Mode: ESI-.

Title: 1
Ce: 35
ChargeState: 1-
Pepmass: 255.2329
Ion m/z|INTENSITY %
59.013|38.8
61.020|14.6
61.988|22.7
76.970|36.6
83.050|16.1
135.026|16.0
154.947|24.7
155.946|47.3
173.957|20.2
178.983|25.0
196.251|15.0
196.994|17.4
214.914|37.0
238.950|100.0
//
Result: Composition C16H31O2-; not identified further. A better scan would help confirm this. Much of the strong signal is not assigned to this ion. RT = 893 s

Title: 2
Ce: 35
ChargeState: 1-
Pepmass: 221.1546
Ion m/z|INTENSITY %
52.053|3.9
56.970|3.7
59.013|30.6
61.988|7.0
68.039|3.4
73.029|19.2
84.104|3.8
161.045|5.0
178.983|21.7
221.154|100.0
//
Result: Composition C14H21O2-; not identified further. A better scan would help confirm this. RT = 893 s.
Annotated peaks: 59.013: C2H3O2- | 73.029: C3H5O2- | 221.154: precursor

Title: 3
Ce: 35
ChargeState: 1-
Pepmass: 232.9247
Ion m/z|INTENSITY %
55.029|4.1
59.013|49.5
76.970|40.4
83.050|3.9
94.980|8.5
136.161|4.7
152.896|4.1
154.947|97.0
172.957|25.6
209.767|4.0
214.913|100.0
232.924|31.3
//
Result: Likely inorganic or metal-containing ion. RT = 893 s

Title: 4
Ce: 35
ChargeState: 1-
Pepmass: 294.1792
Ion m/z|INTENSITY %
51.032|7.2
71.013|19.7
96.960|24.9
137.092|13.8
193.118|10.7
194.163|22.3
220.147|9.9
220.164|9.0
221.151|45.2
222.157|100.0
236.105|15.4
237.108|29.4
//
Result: Tentative composition C17H25O4-. What was isolated is the M+1 isotope of that ion. RT = 893 s

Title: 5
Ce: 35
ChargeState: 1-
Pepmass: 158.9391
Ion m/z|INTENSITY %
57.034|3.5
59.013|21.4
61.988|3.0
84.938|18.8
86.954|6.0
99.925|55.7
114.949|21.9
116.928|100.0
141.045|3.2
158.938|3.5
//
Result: Likely inorganic or metal-containing ion. RT = 894 s

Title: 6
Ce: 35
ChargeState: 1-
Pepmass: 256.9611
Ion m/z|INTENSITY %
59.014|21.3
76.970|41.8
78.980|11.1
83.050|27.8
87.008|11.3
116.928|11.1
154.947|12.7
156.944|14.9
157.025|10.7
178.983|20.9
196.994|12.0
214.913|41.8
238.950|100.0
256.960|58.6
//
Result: Likely inorganic or metal-containing ion. The spectrum may be mixed. RT = 894 s

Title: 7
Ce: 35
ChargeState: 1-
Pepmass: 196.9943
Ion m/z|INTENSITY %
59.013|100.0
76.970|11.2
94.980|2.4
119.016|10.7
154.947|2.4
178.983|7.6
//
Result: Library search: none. Candidate ion formulas, none certain: C5H9O4S2- (score 0.65, explains 100%). If right, neutral C5H10O4S2, [M-H]-. If C5H9O4S2-: assigned ions: 178.983 C5H7O3S2-, 119.016 C4H7O2S-, 76.970 CHO2S-, 59.013 C2H3O2-. RT = 894 s

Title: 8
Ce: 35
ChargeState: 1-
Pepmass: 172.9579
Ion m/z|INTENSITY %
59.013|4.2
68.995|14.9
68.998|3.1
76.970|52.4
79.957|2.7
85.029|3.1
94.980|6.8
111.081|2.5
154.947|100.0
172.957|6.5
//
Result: Likely inorganic or metal-containing ion. RT = 895 s

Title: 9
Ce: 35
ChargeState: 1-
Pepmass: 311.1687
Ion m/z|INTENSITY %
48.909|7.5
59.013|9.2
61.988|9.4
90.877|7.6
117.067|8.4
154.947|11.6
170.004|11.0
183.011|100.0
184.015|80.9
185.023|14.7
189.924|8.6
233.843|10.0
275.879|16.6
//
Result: Likely formula C17H28O3S ([M-H]-, ion C17H27O3S-). Much of the strong signal is not assigned to this ion. RT = 895 s

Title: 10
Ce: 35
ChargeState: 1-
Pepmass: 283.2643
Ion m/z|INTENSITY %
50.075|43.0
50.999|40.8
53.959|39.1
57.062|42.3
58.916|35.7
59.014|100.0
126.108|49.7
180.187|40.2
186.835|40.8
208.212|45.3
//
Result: Likely formula C18H36O2 ([M-H]-, ion C18H35O2-). Much of the strong signal is not assigned to this ion. RT = 895 s

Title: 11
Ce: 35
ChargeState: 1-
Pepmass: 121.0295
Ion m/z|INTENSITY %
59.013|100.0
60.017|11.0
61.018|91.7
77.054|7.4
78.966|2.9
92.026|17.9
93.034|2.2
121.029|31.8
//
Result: Likely formula C7H6O2 ([M-H]-, ion C7H5O2-). RT = 896 s

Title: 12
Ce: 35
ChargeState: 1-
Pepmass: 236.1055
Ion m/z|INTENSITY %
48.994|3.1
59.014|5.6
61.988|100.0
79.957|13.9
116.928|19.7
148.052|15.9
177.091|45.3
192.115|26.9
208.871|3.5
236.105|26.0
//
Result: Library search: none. Candidate ion formulas, none certain: C9H19NO4P- (score 0.13, explains 71%). Mass differences fit CO2 to 192.115. Small ions: 59.014 C2H3O2-. RT = 896 s

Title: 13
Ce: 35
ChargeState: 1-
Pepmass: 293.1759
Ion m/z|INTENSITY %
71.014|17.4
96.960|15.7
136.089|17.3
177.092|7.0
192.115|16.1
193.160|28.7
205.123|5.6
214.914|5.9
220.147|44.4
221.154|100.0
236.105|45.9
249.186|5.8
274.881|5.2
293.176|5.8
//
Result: Likely CC(C)(C)C1=CC(O)(CCC(=O)O)C=C(C(C)(C)C)C1=O or a close isomer (C17H26O4, [M-H]-). Likely class: Prenol lipids. RT = 896 s.
Ranked candidates for C17H26O4 [M-H]-: CC(C)(C)C1=CC(O)(CCC(=O)O)C=C(C(C)(C)C)C1=O, p=44% | other, p=56%
Annotated peaks: 71.014: C3H3O2- | 136.089: C9H12O-• | 177.092: C11H13O2- | 192.115: C12H16O2-• | 193.160: C13H21O- | 205.123: C13H17O2- loss of C4H8O2 | 220.147: C14H20O2-• | 221.154: C14H21O2- loss of C3H4O2 | 236.105: C13H16O4-• | 249.186: C16H25O2- loss of CO2 | 293.176: precursor

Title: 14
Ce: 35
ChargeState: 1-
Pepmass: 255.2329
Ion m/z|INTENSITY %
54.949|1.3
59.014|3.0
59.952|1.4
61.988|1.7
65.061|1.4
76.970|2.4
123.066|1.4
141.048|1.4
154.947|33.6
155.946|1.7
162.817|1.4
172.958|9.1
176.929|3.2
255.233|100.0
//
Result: Composition C16H31O2-; not identified further. RT = 897 s

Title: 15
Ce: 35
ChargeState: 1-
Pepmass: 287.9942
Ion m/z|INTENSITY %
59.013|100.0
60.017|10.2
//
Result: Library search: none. Candidate ion formulas, none certain: C8H8N3O5P2- (score 0.23, explains 67%). Small ions: 59.013 C2H3O2-. RT = 898 s

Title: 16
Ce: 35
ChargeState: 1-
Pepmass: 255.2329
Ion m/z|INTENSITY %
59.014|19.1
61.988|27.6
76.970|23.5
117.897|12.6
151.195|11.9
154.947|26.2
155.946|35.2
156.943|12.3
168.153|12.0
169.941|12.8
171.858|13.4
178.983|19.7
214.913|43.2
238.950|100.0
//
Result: Composition C16H31O2-; not identified further. A better scan would help confirm this. Much of the strong signal is not assigned to this ion. RT = 898 s

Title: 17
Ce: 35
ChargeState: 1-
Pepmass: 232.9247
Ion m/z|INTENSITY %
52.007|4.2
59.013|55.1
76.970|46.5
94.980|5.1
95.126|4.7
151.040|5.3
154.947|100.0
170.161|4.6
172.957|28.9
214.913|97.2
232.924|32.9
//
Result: Likely inorganic or metal-containing ion. RT = 898 s

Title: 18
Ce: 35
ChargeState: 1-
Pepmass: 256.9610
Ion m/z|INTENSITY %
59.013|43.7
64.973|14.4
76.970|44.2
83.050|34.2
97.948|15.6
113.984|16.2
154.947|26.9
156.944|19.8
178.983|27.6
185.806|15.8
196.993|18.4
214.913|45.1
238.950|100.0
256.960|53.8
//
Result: Likely inorganic or metal-containing ion. The spectrum may be mixed. RT = 898 s

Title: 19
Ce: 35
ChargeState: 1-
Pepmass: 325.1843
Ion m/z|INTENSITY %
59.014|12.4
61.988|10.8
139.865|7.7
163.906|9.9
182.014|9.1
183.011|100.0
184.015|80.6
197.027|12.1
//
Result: Composition C18H29O3S-; not identified further. Likely class: Benzene and substituted derivatives. A better scan would help confirm this. RT = 899 s.
Annotated peaks: 59.014: C2H3O2- | 183.011: C8H7O3S- | 197.027: C9H9O3S-

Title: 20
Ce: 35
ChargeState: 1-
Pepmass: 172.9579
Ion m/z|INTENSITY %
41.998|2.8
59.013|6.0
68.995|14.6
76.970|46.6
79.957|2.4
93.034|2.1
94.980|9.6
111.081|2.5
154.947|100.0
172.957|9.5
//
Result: Likely inorganic or metal-containing ion. RT = 900 s

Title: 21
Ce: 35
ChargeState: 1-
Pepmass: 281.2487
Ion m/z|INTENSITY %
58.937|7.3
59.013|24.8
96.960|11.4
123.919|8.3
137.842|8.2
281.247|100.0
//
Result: Tentative composition C18H33O2-. RT = 900 s

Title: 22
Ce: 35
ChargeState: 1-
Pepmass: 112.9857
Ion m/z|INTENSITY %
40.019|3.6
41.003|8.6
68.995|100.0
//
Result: Tentatively Trifluoroacetic acid, O=C(O)C(F)(F)F or a related isomer (C2HF3O2, [M-H]-). Likely class: Carboxylic acids and derivatives. RT = 900 s.
Ranked candidates for C2HF3O2 [M-H]-: Trifluoroacetic acid, O=C(O)C(F)(F)F, p=49% | other, p=51%
Annotated peaks: 68.995: CF3- loss of CO2

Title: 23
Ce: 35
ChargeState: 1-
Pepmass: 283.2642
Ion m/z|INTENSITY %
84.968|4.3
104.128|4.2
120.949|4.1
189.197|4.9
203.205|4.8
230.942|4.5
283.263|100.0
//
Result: Tentative composition C18H35O2-. RT = 900 s

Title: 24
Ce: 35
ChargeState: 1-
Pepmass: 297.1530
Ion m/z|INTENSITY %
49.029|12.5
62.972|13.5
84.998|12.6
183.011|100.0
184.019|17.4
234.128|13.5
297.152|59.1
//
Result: Likely formula C16H26O3S ([M-H]-, ion C16H25O3S-). Likely class: Benzene and substituted derivatives. A better scan would help confirm this. RT = 900 s.
Ranked candidates for C16H26O3S [M-H]-: 4-decan-3-ylbenzenesulfonic acid, CCCCCCCC(CC)c1ccc(S(=O)(=O)O)cc1, p=17% | 4-decan-2-ylbenzenesulfonic acid, CCCCCCCCC(C)c1ccc(S(=O)(=O)O)cc1, p=6% | 4-decylbenzenesulfonic acid, CCCCCCCCCCc1ccc(S(=O)(=O)O)cc1, p=4% | 4-decan-5-ylbenzenesulfonic acid, CCCCCC(CCCC)c1ccc(S(=O)(=O)O)cc1, p=4% | C10-LAS, CCCCCCC(CCC)c1ccc(S(=O)(=O)O)cc1, p=3% | other, p=66%
Annotated peaks: 49.029: CH5O2- | 183.011: C8H7O3S- | 184.019: C8H8O3S-• | 297.152: precursor

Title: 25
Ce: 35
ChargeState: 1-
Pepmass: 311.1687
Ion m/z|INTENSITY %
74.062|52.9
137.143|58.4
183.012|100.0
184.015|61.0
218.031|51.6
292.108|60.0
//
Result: Composition C17H27O3S-; not identified further. A better scan would help confirm this. Much of the strong signal is not assigned to this ion. RT = 900 s

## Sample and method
Organism or sample type: Homo sapiens
Mass spectrometer: Thermo Orbitrap Fusion Lumos Tribrid
Study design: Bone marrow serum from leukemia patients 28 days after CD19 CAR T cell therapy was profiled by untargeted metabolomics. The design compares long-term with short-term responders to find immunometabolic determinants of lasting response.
Run details: method: HILIC negative; clinical group: leukemia, short-term responder to CD19 CAR T therapy; treatment: CD19 CAR T cell therapy; time: day 28 after CAR T infusion; material: bone marrow serum
Title: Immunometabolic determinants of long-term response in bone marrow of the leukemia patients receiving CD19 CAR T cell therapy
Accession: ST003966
